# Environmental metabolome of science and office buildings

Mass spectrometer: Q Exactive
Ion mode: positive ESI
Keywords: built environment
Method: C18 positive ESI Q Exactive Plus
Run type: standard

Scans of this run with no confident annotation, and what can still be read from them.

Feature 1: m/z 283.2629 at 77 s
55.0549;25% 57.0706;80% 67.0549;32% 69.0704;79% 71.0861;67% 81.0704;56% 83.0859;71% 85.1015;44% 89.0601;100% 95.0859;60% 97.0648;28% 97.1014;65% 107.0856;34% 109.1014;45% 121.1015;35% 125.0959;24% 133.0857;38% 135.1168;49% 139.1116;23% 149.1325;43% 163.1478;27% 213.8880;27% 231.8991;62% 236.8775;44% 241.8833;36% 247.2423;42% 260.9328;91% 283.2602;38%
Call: Ion C18H35O2+, likely [M+H]+ of C18H34O2; structure open. Estimated probability 0.71.
Annotated peaks: m/z 55.0549 C4H7+; m/z 57.0706 C4H9+; m/z 67.0549 C5H7+; m/z 69.0704 C5H9+; m/z 71.0861 C5H11+; m/z 81.0704 C6H9+; m/z 83.0859 C6H11+; m/z 85.1015 C6H13+; m/z 95.0859 C7H11+; m/z 97.0648 C6H9O+; m/z 97.1014 C7H13+; m/z 107.0856 C8H11+; m/z 109.1014 C8H13+; m/z 121.1015 C9H13+; m/z 125.0959 C8H13O+; m/z 135.1168 C10H15+; m/z 139.1116 C9H15O+; m/z 149.1325 C11H17+; m/z 247.2423 C18H31+

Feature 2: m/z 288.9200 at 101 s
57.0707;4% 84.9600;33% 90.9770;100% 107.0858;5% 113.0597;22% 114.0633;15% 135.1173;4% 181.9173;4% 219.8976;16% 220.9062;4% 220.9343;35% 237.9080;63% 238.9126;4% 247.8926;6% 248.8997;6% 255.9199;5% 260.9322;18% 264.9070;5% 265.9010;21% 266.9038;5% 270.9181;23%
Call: Likely inorganic or metal-containing ion. Estimated probability 0.80.

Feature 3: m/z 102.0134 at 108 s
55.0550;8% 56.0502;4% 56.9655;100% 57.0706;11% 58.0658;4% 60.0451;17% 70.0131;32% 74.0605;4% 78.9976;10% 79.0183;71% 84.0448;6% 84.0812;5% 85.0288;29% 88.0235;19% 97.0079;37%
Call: No confident formula. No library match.

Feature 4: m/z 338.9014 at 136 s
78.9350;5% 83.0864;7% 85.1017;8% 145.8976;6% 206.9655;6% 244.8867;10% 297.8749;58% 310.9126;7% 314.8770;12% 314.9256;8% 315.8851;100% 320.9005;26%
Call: Likely inorganic or metal-containing ion. Estimated probability 0.80.

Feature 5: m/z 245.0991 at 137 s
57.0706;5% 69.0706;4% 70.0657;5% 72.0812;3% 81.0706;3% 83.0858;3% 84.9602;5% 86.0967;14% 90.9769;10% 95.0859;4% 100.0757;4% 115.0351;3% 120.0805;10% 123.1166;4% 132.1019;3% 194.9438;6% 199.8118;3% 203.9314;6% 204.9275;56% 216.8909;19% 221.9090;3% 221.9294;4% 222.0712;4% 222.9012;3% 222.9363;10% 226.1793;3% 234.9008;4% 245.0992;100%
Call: By mass alone: 120.0805 C8H10N+, 100.0757 C5H10NO+, 95.0859 C7H11+, 83.0858 C6H11+, 81.0706 C6H9+, 69.0706 C5H9+, 57.0706 C4H9+. Possible markers: 120.0805 (phenylalanine immonium). No confident formula. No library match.

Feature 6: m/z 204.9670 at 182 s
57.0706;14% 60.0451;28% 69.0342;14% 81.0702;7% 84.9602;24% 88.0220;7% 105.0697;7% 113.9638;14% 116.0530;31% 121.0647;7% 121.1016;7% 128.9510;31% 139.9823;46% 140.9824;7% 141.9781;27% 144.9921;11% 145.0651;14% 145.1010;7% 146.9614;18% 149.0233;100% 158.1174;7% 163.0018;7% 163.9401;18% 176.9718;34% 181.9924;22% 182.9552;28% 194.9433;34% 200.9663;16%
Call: Losses from the precursor: CO to 176.9718. No confident formula. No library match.

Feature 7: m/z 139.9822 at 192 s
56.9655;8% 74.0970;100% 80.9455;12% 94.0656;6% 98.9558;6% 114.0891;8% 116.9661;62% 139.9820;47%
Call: Likely inorganic or metal-containing ion. Estimated probability 0.80.

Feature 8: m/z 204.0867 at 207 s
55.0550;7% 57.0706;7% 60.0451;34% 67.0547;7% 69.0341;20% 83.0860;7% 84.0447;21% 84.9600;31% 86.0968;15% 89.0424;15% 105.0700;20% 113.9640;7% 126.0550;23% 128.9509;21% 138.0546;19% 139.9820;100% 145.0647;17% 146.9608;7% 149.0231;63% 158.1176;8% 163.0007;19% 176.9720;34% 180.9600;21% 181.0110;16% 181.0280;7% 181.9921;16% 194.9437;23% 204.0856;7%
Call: Tentative composition C8H14NO5+. This spectrum alone may not be enough to confirm it. Some main peaks are unassigned, so the spectrum may be mixed.

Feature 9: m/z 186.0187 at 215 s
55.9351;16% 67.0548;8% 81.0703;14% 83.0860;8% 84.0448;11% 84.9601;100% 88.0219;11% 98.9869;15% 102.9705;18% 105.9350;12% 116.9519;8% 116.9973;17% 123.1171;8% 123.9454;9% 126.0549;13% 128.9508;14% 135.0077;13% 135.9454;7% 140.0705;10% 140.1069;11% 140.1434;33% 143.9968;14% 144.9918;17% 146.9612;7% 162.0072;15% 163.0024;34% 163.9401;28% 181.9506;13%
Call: Likely calcium adduct ion: CaC4H8N3O3+. Estimated probability 0.55.

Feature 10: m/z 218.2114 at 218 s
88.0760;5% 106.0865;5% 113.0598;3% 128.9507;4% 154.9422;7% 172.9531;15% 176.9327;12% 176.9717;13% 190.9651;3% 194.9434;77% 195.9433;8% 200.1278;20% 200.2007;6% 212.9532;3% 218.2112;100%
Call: Tentative composition C12H28NO2+. Another ion of the same compound would help confirm this. Some main peaks are unassigned, so the spectrum may be mixed.

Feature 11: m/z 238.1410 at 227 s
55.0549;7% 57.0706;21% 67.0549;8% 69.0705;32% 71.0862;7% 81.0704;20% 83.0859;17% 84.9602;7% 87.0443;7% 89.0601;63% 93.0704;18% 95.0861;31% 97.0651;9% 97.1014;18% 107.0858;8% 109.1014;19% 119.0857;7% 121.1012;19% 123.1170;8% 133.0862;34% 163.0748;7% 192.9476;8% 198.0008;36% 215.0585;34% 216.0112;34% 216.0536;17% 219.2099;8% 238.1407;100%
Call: Tentative composition C11H21NNaO3+. Another ion of the same compound would help confirm this. Estimated probability 0.90.
Annotated peaks: m/z 55.0549 C4H7+; m/z 57.0706 C4H9+; m/z 67.0549 C5H7+; m/z 69.0705 C5H9+; m/z 71.0862 C5H11+; m/z 81.0704 C6H9+; m/z 83.0859 C6H11+; m/z 87.0443 C4H7O2+; m/z 93.0704 C7H9+; m/z 95.0861 C7H11+; m/z 97.0651 C6H9O+; m/z 97.1014 C7H13+; m/z 107.0858 C8H11+; m/z 109.1014 C8H13+; m/z 119.0857 C9H11+; m/z 121.1012 C9H13+; m/z 123.1170 C9H15+; m/z 238.1407 C11H21NNaO3+ (precursor)

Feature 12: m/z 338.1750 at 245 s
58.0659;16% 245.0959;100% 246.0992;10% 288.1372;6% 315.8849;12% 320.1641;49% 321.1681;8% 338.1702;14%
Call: Tentative composition C21H24NO3+. Estimated probability 0.87.
Annotated peaks: m/z 58.0659 C3H8N+; m/z 245.0959 C18H13O+; m/z 320.1641 C21H22NO2+

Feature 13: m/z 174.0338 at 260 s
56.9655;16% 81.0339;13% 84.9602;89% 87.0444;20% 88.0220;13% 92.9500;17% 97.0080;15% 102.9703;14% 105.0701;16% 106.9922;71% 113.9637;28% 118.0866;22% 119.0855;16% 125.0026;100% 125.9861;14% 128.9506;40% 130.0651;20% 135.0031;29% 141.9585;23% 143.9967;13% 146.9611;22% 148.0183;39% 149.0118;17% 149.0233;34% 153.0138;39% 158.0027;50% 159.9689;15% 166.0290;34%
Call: By mass alone: 87.0444 C4H7O2+, 81.0339 C5H5O+. No confident formula. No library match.

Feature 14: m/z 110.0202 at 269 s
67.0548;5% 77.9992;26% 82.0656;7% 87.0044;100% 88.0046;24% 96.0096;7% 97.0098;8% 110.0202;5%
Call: Likely magnesium adduct ion: MgC2H4N3O+. Estimated probability 0.91.

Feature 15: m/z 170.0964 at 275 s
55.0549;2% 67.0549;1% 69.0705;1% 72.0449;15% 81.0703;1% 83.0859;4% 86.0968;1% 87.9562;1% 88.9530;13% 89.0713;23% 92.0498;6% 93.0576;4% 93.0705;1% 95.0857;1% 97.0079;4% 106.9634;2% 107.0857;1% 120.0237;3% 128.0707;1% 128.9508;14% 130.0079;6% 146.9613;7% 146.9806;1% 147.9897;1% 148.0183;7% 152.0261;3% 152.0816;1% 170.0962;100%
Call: Tentative composition C12H12N+. May be an in-source fragment.

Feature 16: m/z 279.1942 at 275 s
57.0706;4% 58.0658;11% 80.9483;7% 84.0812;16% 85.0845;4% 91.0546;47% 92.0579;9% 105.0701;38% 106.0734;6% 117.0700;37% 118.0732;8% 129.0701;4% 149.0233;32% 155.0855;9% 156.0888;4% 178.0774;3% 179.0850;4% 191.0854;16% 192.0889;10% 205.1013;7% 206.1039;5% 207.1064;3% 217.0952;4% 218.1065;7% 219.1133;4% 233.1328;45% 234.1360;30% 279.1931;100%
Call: Tentative composition C20H24N+. The selected precursor is its M+1 isotope peak. Estimated probability 0.70.

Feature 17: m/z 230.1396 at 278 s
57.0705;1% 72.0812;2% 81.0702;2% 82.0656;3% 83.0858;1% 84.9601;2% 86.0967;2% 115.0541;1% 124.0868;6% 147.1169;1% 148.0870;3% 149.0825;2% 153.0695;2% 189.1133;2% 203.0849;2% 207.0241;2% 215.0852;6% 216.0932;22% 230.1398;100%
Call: Tentative composition C12H16N5+. This spectrum alone may not be enough to confirm it.

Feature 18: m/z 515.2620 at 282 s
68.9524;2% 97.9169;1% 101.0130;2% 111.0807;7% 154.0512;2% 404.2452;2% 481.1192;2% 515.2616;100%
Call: Composition C27H40NaO8+; not identified further. Another ion of the same compound would help confirm this.

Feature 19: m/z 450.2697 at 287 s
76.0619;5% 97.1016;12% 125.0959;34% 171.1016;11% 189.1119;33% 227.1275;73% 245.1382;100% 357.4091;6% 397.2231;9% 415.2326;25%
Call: Tentative composition C21H40NO9+.
Annotated peaks: m/z 97.1016 C7H13+; m/z 125.0959 C8H13O+; m/z 171.1016 C9H15O3+; m/z 189.1119 C9H17O4+; m/z 227.1275 C12H19O4+; m/z 245.1382 C12H21O5+; m/z 397.2231 C21H33O7+; m/z 415.2326 C21H35O8+
